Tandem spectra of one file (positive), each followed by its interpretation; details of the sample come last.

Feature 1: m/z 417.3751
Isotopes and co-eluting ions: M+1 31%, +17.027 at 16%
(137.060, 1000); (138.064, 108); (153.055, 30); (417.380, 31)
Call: Ion formula probably C28H49O2+. (p = 0.67). Retention 524 s.
Peaks: 137.060 C8H9O2+

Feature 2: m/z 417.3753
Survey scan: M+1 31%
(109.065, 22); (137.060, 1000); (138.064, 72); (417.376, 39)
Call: Ion formula probably C28H49O2+. (p = 0.67). Retention 526 s.
Peaks: 137.060 C8H9O2+; 417.376 C28H49O2+ (precursor)

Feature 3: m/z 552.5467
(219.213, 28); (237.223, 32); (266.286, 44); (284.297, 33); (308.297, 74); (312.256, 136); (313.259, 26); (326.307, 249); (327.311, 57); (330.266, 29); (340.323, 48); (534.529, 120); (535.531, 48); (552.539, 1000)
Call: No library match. No formula scored well. Retention 527 s.

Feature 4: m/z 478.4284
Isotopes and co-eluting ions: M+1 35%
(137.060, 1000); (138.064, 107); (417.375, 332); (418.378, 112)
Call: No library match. Formula candidates: C30H56NO3+ (score 0.78, explains 68%). If C30H56NO3+: peaks explained: 417.375 C28H49O2+, 137.060 C8H9O2+. Retention 526 s.

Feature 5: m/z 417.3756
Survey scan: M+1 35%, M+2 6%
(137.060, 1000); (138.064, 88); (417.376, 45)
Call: Ion formula probably C28H49O2+. (p = 0.67). Retention 527 s.
Peaks: 137.060 C8H9O2+; 417.376 C28H49O2+ (precursor)

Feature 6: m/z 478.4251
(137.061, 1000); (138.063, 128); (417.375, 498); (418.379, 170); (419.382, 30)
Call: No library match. No formula scored well. Retention 527 s.

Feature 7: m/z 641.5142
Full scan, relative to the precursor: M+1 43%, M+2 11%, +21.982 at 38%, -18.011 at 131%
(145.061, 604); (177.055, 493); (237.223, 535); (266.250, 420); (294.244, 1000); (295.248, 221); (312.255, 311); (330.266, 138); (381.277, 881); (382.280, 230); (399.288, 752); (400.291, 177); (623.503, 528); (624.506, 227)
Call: Likely formula C36H68N2O7 ([M+H]+, ion C36H69N2O7+). Class: Carboxylic acids and derivatives. (p = 0.96). Retention 526 s.
Peaks: 145.061 C5H9N2O3+; 177.055 C10H9O3+; 237.223 C16H29O+; 266.250 C17H32NO+; 294.244 C18H32NO2+; 312.255 C18H34NO3+; 330.266 C18H36NO4+; 381.277 C21H37N2O4+; 399.288 C21H39N2O5+; 623.503 C36H67N2O6+ (H2O lost)
Structure candidates for C36H68N2O7 [M+H]+, most likely first: Topostin D (D640), CCCCCCCCCCCCCC(CC(=O)NCC(=O)NC(CO)C(=O)O)OC(=O)CCCCCCCCCCCC(C)C: 0.21; CC(C)CCCCCCCCCCCC(=O)OC(CCCCCCCCCCC(C)C)CC(=O)NCC(=O)NC(CO)C(=O)O: 0.20; NAGlySer 15:0/16:0, CCCCCCCCCCCCCCC(=O)OC(CCCCCCCC)CCCCCCC(=O)NCC(=O)NC(CO)C(=O)O: 0.13; something else: 0.46

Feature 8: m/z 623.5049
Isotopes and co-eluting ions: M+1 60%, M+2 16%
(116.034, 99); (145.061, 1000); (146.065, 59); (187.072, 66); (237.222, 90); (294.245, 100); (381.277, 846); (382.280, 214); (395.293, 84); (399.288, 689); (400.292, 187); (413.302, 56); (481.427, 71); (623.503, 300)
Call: Ion formula probably C36H67N2O6+. This ion alone may not settle the call. (p = 0.65). Retention 526 s.
Peaks: 116.034 C4H6NO3+; 145.061 C5H9N2O3+; 187.072 C7H11N2O4+; 237.222 C16H29O+; 294.245 C18H32NO2+; 381.277 C21H37N2O4+; 395.293 C22H39N2O4+; 399.288 C21H39N2O5+; 413.302 C22H41N2O5+; 481.427 C30H57O4+; 623.503 C36H67N2O6+ (precursor)

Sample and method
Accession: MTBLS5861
